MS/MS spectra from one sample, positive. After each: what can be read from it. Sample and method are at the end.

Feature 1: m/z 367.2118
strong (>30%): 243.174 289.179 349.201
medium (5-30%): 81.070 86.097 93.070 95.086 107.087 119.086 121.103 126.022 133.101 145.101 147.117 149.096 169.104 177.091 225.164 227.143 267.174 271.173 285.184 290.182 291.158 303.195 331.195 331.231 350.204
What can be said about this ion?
Mass differences fit H2O to 349.201, CH2O2 + H2O to 303.195. Small ions: 147.117 C11H15+, 145.101 C11H13+, 133.101 C10H13+, 119.086 C9H11+, 95.086 C7H11+, 93.070 C7H9+, 86.097 C5H12N+, 81.070 C6H9+. Often a marker: 86.097 (leucine or isoleucine immonium); isomers are possible. Candidate ion formulas, none certain: C21H27N4O2+ (73% of fragment height). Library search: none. Observed at 167 s.

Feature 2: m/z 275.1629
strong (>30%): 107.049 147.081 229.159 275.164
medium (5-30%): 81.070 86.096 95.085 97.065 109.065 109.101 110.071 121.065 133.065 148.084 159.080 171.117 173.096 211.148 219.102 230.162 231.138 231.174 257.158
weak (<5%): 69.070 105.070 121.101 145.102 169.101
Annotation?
Mass differences fit CH2O2 to 229.159, CH2O2 + H2O to 211.148. Small ions: 171.117 C13H15+, 169.101 C13H13+, 145.102 C11H13+, 121.101 C9H13+, 109.101 C8H13+, 105.070 C8H9+, 95.085 C7H11+, 86.096 C5H12N+, 81.070 C6H9+, 69.070 C5H9+. Often a marker: 86.096 (leucine or isoleucine immonium); isomers are possible. No formula scored well. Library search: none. Observed at 179 s.

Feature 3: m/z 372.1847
strong (>30%): 126.022 [C2H8NO3S+] 247.133 [C15H19O3+]
medium (5-30%): 70.065 [C4H8N+] 81.070 [C6H9+] 86.097 [C5H12N+] 93.070 [C7H9+] 95.086 [C7H11+] 107.086 [C8H11+] 109.101 [C8H13+] 116.071 [C5H10NO2+] 119.086 [C9H11+] 121.101 [C9H13+] 131.086 [C10H11+] 133.101 [C10H13+] 135.117 [C10H15+] 145.101 [C11H13+] 159.117 [C12H15+] 187.148 [C14H19+] 201.164 [C15H21+] 229.158 [C16H21O+] 247.169 [C16H23O2+] 248.136 249.185 [C16H25O2+]
weak (<5%): 147.117 [C11H15+] 211.148 [C16H19+] 229.122 [C15H17O2+] 247.109 372.182 [C18H30NO5S+ precursor]
Identity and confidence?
Tentatively the lipid FA 16:4;O amide of taurine (C18H29NO5S, [M+H]+). Confidence 0.62. Observed at 178 s.

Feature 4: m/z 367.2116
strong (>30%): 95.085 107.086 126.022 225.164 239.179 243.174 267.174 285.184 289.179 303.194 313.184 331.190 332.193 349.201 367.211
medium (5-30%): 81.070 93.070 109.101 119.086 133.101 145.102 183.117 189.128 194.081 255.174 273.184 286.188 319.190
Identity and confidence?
Mass differences fit H2O to 349.201, 2 H2O to 331.190, CH2O2 + H2O to 303.194. Small ions: 145.102 C11H13+, 133.101 C10H13+, 119.086 C9H11+, 109.101 C8H13+, 107.086 C8H11+, 95.085 C7H11+, 93.070 C7H9+, 81.070 C6H9+. No formula scored well. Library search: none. Observed at 177 s.

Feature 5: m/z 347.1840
strong (>30%): 81.070 [C6H9+] 107.086 [C8H11+] 121.101 [C9H13+] 126.022 145.101 [C11H13+] 159.117 [C12H15+] 283.173 311.205 329.210 330.220
medium (5-30%): 93.070 [C7H9+] 95.085 [C7H11+] 105.070 [C8H9+] 119.086 [C9H11+] 131.086 [C10H11+] 133.101 [C10H13+] 147.117 [C11H15+] 157.101 [C12H13+] 161.132 [C12H17+] 173.133 [C13H17+] 203.107 [C13H15O2+] 251.179 [C19H23+ (loss of CH4O5)] 257.128 265.199 289.179 [C18H25O3+ (loss of C2H2O2)] 299.138 312.202 329.177 [C20H25O4+ (loss of H2O)]
Best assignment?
Composition C20H27O5+; not identified further. Confidence 0.96. Observed at 178 s.

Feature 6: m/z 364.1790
strong (>30%): 86.096 [C5H12N+] 126.022 [C2H8NO3S+] 147.117 [C11H15+] 193.123 [C12H17O2+] 193.159 [C13H21O+] 221.154 [C14H21O2+] 347.190
medium (5-30%): 70.065 [C4H8N+] 72.081 [C4H10N+] 81.070 [C6H9+] 95.086 [C7H11+] 99.080 [C6H11O+] 105.070 [C8H9+] 107.086 [C8H11+] 119.086 [C9H11+] 120.081 [C8H10N+] 173.132 [C13H17+] 175.112 [C12H15O+] 220.064 [C8H14NO4S+] 222.124 [C13H18O3+•] 239.116 240.122 [C12H18NO4+] 283.173 301.184 311.205 329.179 329.216 347.227
What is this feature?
Tentatively the lipid FA 14:2;O2 amide of taurine (C16H29NO6S, [M+H]+). A better scan would help confirm this. Confidence 0.60. Observed at 162 s.

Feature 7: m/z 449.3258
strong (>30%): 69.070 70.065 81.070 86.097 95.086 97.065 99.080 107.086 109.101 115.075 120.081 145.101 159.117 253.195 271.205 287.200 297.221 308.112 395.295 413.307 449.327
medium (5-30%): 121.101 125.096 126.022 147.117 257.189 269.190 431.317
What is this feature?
Mass differences fit H2O to 431.317, 2 H2O to 413.307, 3 H2O to 395.295. Small ions: 159.117 C12H15+, 147.117 C11H15+, 145.101 C11H13+, 121.101 C9H13+, 120.081 C8H10N+, 109.101 C8H13+, 107.086 C8H11+, 95.086 C7H11+, 86.097 C5H12N+, 81.070 C6H9+, 70.065 C4H8N+, 69.070 C5H9+. Often a marker: 120.081 (phenylalanine immonium), 86.097 (leucine or isoleucine immonium), 70.065 (proline immonium); isomers are possible. No formula scored well. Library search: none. Observed at 188 s.

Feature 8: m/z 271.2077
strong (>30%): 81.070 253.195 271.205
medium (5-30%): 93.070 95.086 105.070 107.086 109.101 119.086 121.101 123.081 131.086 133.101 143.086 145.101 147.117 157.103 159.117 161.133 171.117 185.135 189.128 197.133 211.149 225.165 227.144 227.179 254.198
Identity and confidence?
Small ions: 161.133 C12H17+, 159.117 C12H15+, 147.117 C11H15+, 145.101 C11H13+, 143.086 C11H11+, 133.101 C10H13+, 131.086 C10H11+, 121.101 C9H13+, 109.101 C8H13+, 107.086 C8H11+, 105.070 C8H9+, 95.086 C7H11+, 81.070 C6H9+. No formula scored well. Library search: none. Observed at 173 s.

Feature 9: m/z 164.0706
strong (>30%): 136.076 [C8H10NO+ (loss of CO)]
medium (5-30%): 120.081 [C8H10N+ (loss of CO2)] 137.079 164.070 [C9H10NO2+ precursor]
weak (<5%): 91.054 93.070 140.071
Annotation?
Tentatively Tyrosine, NC(Cc1ccc(O)cc1)C(=O)O or a related isomer (C9H11NO3, [M+H-H2O]+). A better scan would help confirm this. Confidence 0.51. Observed at 159 s.

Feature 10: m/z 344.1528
strong (>30%): 126.022 [C2H8NO3S+] 135.081 [C9H11O+] 177.128 [C12H17O+] 191.143 [C13H19O+] 219.138 [C14H19O2+]
medium (5-30%): 70.065 [C4H8N+] 81.070 [C6H9+] 83.049 [C5H7O+] 86.097 [C5H12N+] 93.070 [C7H9+] 95.086 [C7H11+] 105.070 [C8H9+] 107.086 [C8H11+] 109.101 [C8H13+] 119.086 [C9H11+] 121.101 [C9H13+] 123.081 [C8H11O+] 131.086 [C10H11+] 133.101 [C10H13+] 137.096 [C9H13O+] 145.101 [C11H13+] 147.117 [C11H15+] 149.096 [C10H13O+] 159.119 163.075 [C10H11O2+] 193.159 [C13H21O+] 221.153 [C14H21O2+] 281.158
Which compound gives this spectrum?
Likely formula C16H25NO5S ([M+H]+, ion C16H26NO5S+). Confidence 0.82. Observed at 182 s.

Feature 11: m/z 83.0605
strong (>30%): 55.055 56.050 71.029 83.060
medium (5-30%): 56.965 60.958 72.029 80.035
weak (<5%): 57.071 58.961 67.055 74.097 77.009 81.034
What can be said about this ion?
Composition C4H7N2+; not identified further. A better scan would help confirm this. Observed at 172 s.

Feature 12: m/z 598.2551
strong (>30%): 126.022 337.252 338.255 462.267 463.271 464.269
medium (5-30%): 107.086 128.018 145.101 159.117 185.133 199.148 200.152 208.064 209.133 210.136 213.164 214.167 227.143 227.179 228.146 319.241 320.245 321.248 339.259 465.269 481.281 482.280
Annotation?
Likely formula C26H45NO10S2 ([M+H]+, ion C26H46NO10S2+). What was isolated is the M+2 isotope of that ion. Confidence 0.80. Observed at 187 s.

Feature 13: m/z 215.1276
strong (>30%): 109.101 [C8H13+] 133.101 [C10H13+ (loss of CH6O4)] 151.112 [C10H15O+ (loss of CH2O2 + H2O)] 201.115
medium (5-30%): 67.055 [C5H7+] 69.071 [C5H9+] 70.066 72.082 81.070 [C6H9+] 91.055 [C7H7+] 93.070 [C7H9+] 95.086 [C7H11+] 105.070 [C8H9+] 107.086 [C8H11+] 116.072 119.086 [C9H11+ (loss of C2H8O4)] 123.118 134.105 135.119 143.087 152.115 155.072 161.096 [C11H13O+ (loss of 3 H2O)] 169.125 173.084 179.109 192.081 215.131
Best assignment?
Tentatively the lipid FA 11:2;O2 (C11H18O4, [M+H]+). Confidence 0.65. Observed at 167 s.

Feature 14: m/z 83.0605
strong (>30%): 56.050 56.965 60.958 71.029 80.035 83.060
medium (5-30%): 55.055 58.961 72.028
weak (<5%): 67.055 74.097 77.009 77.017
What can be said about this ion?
Composition C4H7N2+; not identified further. A better scan would help confirm this. Much of the strong signal is not assigned to this ion. Observed at 161 s.

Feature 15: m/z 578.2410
strong (>30%): 126.022 [C2H8NO3S+] 337.252 [C24H33O+] 462.267 [C22H40NO9+] 463.271
medium (5-30%): 81.070 [C6H9+] 86.097 [C5H12N+] 95.086 [C7H11+] 107.085 [C8H11+] 133.103 145.101 [C11H13+] 147.117 [C11H15+] 157.101 [C12H13+] 159.117 [C12H15+] 185.133 [C14H17+] 199.148 [C15H19+] 208.064 [C7H14NO4S+] 209.133 [C16H17+] 211.148 [C16H19+] 213.164 [C16H21+] 225.164 [C17H21+] 227.143 [C16H19O+] 227.183 [C14H27S+] 241.158 [C17H21O+] 241.195 [C18H25+] 319.241 [C24H31+] 320.245 338.255 464.269
Which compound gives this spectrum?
Tentatively 3-Sulfocholyltaurine, CC(CCC(=O)NCCS(=O)(=O)O)C1CCC2C3C(O)CC4CC(OS(=O)(=O)O)CCC4(C)C3CC(O)C12C or a related isomer (C26H45NO10S2, [M+H-H2O]+). Confidence 0.52. Observed at 179 s.
Chance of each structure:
3-Sulfocholyltaurine, CC(CCC(=O)NCCS(=O)(=O)O)C1CCC2C3C(O)CC4CC(OS(=O)(=O)O)CCC4(C)C3CC(O)C12C as [M+H-H2O]+ (0.20)
CC(CCC(=O)NCCS(=O)(=O)O)C1CCC2C3C(OS(=O)(=O)O)CC4CC(O)CCC4(C)C3CC(O)C12C as [M+H-H2O]+ (0.07)
CC(CCC(=O)NCCS(=O)(=O)O)C1CCC2C3C(O)C=C4CC(OS(=O)(=O)O)CCC4(C)C3CCC12C as [M+H]+ (0.06)
none of these (0.67)

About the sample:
Source: Mus musculus
MS platform: Q-Exactive
Preparation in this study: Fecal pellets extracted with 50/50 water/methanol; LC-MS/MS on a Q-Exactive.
This injection: genotype: LDLR knockout; material: feces; time: collection 2; dose: 6 weeks; cage: 7; latitude and longitude as deposited: 32.84 N, 117.26 W; setting: On counter; medium: high-fat diet; extract: 50/50 water/methanol; treatment: room air control
Study: Mouse Fecal Metabolites
Accession: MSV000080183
